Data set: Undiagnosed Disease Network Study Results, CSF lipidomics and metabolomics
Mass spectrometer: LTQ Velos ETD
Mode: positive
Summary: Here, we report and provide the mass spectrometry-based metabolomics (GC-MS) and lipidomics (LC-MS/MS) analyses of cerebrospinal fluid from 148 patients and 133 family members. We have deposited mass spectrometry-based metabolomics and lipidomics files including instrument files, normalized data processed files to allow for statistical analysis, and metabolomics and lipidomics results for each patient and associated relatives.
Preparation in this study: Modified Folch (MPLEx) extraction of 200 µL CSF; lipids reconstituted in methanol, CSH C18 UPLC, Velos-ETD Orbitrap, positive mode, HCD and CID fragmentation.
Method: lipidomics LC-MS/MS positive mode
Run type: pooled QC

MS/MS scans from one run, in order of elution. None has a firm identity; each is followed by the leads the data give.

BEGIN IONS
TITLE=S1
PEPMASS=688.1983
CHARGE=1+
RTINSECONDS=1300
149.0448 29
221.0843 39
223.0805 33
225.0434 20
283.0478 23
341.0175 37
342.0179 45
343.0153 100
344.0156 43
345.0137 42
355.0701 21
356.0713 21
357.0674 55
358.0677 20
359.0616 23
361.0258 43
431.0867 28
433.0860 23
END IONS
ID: By mass alone: 149.0448 C5H9O5+.

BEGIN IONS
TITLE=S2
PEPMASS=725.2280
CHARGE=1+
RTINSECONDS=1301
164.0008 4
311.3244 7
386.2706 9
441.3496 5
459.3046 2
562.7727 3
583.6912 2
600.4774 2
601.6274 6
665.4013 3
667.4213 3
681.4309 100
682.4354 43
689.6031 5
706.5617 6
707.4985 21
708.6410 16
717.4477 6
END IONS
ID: Tentative composition C33H41O18+. This scan alone may not settle the call. Some main peaks are unassigned, so the spectrum may be mixed.

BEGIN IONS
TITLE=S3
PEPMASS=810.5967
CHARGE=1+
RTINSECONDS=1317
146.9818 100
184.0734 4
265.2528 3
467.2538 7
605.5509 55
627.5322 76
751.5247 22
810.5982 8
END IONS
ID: The ion is C44H86NNaO8P+. This scan alone may not settle the call.
Fragment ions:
m/z 146.9818 C2H5NaO4P+
m/z 467.2538 C23H41NaO6P+
m/z 605.5509 C39H73O4+
m/z 627.5322 C39H72NaO4+ loss of C5H14NO4P
m/z 751.5247 C41H77NaO8P+ loss of C3H9N
m/z 810.5982 C44H86NNaO8P+ (precursor)

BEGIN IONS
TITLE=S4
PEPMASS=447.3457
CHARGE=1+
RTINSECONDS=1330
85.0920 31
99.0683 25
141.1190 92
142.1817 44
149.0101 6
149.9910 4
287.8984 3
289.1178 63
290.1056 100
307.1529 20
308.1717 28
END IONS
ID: Tentative composition C28H47O4+. This scan alone may not settle the call. Some main peaks are unassigned, so the spectrum may be mixed.

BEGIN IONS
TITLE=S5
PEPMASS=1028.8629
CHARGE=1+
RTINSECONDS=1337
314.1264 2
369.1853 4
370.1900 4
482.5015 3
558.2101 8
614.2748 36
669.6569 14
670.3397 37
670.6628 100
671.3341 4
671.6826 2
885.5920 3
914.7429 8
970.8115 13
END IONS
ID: Tentative composition C67H114NO6+.
Fragment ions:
m/z 670.6628 C46H86O2+•

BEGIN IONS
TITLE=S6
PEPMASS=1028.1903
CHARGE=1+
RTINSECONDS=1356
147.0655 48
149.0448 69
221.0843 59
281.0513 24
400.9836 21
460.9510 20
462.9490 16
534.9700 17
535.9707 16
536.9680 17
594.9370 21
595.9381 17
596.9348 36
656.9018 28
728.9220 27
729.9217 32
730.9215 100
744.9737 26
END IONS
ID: By mass alone: 149.0448 C5H9O5+, 147.0655 C6H11O4+.

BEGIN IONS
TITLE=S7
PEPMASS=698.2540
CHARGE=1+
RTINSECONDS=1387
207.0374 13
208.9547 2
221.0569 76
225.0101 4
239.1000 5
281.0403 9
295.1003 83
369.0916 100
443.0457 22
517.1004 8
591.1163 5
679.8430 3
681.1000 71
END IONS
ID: Likely siloxane background ion. This scan alone may not settle the call.

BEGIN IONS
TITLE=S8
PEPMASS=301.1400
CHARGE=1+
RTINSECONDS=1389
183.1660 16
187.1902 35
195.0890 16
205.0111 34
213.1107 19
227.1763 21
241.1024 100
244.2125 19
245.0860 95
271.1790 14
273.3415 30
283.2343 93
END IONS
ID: Tentative composition C16H22NaO4+. Another ion of the same compound would help confirm this.

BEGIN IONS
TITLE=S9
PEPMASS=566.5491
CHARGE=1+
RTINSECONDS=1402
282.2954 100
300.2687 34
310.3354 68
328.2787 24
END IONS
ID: Tentative composition C36H72NO3+. Some main peaks are unassigned, so the spectrum may be mixed.

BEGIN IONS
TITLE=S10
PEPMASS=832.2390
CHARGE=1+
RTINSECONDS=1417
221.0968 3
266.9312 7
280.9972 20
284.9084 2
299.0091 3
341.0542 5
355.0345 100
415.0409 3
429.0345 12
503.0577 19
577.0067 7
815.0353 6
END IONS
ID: Likely siloxane background ion. This scan alone may not settle the call.

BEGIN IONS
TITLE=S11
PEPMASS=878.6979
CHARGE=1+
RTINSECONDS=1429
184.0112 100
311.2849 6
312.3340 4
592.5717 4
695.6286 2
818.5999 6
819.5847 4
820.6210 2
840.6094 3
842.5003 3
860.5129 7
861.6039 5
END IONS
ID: Tentative composition C52H97NO7P+. This scan alone may not settle the call.

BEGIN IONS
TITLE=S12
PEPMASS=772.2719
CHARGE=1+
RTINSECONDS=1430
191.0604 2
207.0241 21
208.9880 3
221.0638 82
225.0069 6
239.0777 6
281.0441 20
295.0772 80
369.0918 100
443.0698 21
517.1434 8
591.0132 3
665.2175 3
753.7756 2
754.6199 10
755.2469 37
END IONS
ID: Likely siloxane background ion. This scan alone may not settle the call.

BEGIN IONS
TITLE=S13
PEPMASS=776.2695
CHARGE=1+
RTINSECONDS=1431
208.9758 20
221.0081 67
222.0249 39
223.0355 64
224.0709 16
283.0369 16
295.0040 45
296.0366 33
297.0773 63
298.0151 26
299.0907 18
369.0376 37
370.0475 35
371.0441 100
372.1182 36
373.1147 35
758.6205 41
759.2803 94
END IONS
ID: Likely siloxane background ion. This scan alone may not settle the call.

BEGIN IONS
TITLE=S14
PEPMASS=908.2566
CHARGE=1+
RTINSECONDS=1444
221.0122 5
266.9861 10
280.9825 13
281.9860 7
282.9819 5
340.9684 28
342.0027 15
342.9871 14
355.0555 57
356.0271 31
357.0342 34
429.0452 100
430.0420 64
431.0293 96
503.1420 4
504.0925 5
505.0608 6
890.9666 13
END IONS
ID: Likely siloxane background ion. This scan alone may not settle the call.

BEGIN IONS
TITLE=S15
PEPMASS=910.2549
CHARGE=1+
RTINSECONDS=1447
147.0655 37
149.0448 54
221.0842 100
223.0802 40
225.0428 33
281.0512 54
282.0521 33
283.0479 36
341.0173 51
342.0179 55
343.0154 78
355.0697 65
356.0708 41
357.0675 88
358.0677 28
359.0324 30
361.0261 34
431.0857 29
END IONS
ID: By mass alone: 149.0448 C5H9O5+, 147.0655 C6H11O4+.
